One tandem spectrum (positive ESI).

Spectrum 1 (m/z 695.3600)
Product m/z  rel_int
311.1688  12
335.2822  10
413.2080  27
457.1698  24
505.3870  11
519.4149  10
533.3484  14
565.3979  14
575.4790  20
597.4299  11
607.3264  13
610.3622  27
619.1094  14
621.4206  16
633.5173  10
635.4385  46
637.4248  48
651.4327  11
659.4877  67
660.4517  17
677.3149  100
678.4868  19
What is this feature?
Tentative composition C36H55O13+. Some main peaks are unassigned, so the spectrum may be mixed. Observed at 567 s.

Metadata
Source given for the study: Homo sapiens
Mass spectrometer: LTQ Velos ETD
Method: LC-MS/MS lipidomics positive mode
Title: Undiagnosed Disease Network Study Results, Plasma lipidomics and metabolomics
